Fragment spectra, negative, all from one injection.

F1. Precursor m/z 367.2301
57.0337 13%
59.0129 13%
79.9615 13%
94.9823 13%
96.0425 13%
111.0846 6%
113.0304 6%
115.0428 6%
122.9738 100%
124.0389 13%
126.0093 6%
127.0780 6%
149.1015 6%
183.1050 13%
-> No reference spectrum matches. No formula scored well. By mass alone: 59.0129 C2H3O2-, 57.0337 C3H5O-. Elutes at 167 s.

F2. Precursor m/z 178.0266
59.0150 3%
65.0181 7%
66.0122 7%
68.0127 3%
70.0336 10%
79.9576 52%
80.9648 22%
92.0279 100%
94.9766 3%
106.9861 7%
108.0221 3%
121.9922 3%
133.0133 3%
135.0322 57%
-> Likely inorganic or metal-containing ion. This scan alone may not settle the call. Elutes at 160 s.

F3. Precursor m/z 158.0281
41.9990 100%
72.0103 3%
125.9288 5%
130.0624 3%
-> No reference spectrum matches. Candidate ion formulas, none certain: C6H8NO2S- (score 0.49, explains 61%). Elutes at 170 s.

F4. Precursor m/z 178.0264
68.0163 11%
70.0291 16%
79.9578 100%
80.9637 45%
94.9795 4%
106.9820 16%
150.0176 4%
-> Likely inorganic or metal-containing ion. Elutes at 169 s.

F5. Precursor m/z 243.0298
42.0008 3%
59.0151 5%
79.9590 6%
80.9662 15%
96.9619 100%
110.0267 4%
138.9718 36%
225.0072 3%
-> Likely inorganic or metal-containing ion. Elutes at 168 s.

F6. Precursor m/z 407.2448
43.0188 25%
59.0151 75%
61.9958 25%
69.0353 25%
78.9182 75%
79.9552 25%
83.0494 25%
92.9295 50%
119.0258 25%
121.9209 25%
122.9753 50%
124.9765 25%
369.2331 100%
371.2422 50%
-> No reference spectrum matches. No formula scored well. By mass alone: 59.0151 C2H3O2-, 43.0188 C2H3O-. Elutes at 159 s.

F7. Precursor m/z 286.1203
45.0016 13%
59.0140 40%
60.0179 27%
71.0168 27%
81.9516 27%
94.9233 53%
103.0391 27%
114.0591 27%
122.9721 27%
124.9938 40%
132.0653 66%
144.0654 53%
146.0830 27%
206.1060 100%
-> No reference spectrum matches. No formula scored well. By mass alone: 146.0830 C6H12NO3-, 59.0140 C2H3O2-. Elutes at 162 s.

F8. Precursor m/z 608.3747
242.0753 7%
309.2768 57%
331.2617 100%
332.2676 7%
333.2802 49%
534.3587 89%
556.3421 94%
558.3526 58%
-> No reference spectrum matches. Candidate ion formulas, none certain: C33H55NO7P- (score 0.22, explains 100%). Elutes at 162 s.

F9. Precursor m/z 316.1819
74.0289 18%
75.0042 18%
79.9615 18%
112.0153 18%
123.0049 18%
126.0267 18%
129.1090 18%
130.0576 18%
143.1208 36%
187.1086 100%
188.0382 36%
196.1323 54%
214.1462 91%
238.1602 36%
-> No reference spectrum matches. No formula scored well. Elutes at 169 s.

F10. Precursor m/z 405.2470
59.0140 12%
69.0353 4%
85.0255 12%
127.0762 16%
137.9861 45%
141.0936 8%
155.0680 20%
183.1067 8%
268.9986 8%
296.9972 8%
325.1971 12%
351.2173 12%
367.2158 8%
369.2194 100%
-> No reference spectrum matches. No formula scored well. Precursor loses 3 H2O to 351.2173. By mass alone: 59.0140 C2H3O2-. Elutes at 164 s.

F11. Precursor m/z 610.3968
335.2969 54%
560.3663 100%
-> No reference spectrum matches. Candidate ion formulas, none certain: C33H56NO9- (score 0.41, explains 90%). Elutes at 160 s.

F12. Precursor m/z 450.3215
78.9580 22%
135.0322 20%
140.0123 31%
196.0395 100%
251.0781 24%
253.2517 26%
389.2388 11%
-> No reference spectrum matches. Candidate ion formulas, none certain: C26H44NO5- (score 0.68, explains 49%). If right, neutral C26H45NO5, [M-H]-. Elutes at 171 s.

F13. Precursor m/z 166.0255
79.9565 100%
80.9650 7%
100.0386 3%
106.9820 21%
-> Likely inorganic or metal-containing ion. Elutes at 169 s.

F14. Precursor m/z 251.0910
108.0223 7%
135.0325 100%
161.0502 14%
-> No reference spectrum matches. Candidate ion formulas, none certain: C7H16N4O4P- (score 0.10, explains 92%). Elutes at 169 s.

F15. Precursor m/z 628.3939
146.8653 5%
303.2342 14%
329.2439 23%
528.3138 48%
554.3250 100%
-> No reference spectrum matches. Candidate ion formulas, none certain: C33H59NO8P- (score 0.63, explains 65%). If right, neutral C33H60NO8P, [M-H]-. Assuming C33H59NO8P-: assigned ions: 554.3250 C29H49NO7P-, 528.3138 C27H47NO7P-, 303.2342 C20H31O2-. Elutes at 172 s.

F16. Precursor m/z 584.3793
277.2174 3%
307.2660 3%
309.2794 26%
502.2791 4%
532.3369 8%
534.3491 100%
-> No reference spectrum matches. Candidate ion formulas, none certain: C31H54NO9- (score 0.78, explains 82%). If right, neutral C31H55NO9, [M-H]-. Assuming C31H54NO9-: fragment formulas: 534.3491 C30H48NO7-, 532.3369 C30H46NO7-, 309.2794 C20H37O2-. Elutes at 171 s.

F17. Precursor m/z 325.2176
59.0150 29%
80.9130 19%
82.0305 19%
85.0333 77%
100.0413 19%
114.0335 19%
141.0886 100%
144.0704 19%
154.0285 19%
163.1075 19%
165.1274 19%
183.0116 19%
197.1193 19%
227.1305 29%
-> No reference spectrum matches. No formula scored well. By mass alone: 100.0413 C4H6NO2-, 59.0150 C2H3O2-. Elutes at 164 s.

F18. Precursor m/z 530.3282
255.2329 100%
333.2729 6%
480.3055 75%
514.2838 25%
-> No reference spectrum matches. Candidate ion formulas, none certain: C34H44NO4- (score 0.17, explains 83%). Elutes at 167 s.

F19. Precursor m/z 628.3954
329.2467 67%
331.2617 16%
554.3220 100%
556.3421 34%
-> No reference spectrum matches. Candidate ion formulas, none certain: C35H54N3O7- (score 0.09, explains 100%). Elutes at 164 s.

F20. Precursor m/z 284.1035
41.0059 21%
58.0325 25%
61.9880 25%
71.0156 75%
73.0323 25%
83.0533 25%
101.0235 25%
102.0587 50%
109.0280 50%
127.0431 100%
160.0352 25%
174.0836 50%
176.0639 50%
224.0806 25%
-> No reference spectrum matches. No formula scored well. By mass alone: 71.0156 C3H3O2-. Elutes at 167 s.

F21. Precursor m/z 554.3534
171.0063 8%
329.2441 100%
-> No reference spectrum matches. No formula scored well. Elutes at 163 s.

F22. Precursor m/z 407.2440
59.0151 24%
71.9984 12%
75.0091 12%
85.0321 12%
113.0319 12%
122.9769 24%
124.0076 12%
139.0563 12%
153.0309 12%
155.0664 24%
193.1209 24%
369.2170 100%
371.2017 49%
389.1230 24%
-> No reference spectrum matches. No formula scored well. By mass alone: 75.0091 C2H3O3-, 59.0151 C2H3O2-. Elutes at 166 s.

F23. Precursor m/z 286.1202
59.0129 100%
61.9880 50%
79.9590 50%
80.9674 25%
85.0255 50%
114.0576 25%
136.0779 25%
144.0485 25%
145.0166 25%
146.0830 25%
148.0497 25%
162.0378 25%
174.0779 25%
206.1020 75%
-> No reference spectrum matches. No formula scored well. By mass alone: 146.0830 C6H12NO3-, 114.0576 C5H8NO2-, 59.0129 C2H3O2-. Elutes at 165 s.

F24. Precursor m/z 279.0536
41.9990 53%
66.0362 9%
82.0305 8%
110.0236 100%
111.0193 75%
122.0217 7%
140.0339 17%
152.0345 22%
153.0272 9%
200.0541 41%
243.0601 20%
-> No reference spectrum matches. No formula scored well. By mass alone: 111.0193 C4H3N2O2-, 66.0362 C4H4N-. Elutes at 161 s.

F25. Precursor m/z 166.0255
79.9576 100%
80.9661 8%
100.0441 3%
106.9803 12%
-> Likely inorganic or metal-containing ion. Elutes at 172 s.

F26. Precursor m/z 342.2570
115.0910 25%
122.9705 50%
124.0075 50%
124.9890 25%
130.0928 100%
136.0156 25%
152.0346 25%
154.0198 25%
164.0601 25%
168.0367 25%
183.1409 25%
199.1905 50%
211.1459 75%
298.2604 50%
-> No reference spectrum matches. No formula scored well. Elutes at 165 s.

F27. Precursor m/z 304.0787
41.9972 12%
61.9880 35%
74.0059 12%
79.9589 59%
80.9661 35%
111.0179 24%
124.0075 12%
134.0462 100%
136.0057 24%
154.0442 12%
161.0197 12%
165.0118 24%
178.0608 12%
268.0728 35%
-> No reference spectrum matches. No formula scored well. Elutes at 164 s.

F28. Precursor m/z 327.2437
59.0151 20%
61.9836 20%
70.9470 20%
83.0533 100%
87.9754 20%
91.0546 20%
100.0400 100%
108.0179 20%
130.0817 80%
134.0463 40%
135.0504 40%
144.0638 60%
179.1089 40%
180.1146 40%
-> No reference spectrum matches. No formula scored well. By mass alone: 59.0151 C2H3O2-. Elutes at 168 s.

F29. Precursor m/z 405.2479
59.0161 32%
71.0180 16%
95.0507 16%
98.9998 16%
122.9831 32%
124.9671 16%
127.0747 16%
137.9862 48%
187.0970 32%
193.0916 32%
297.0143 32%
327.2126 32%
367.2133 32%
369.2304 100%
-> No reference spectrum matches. No formula scored well. Precursor loses 2 H2O to 369.2304. Elutes at 159 s.

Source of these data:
Organism or sample type: Haliotis discus hannai
Acquired on: ABI Sciex 5600 TripleTOF
Study design: Juvenile Pacific abalone were acclimated at 10 °C or 30 °C for 62 days, then exposed to acute 31 °C heat stress. Hepatopancreas metabolomes were compared before and after heat exposure to study metabolic adaptation to heat.
Treatment: 31 °C acute heat for 3 hours
Method: negative ion mode, HILIC
Material: hepatopancreas
Acclimation: 30 °C for 62 days
Sample: heat exposure: group H exposure to 31°C for 3hours
Project: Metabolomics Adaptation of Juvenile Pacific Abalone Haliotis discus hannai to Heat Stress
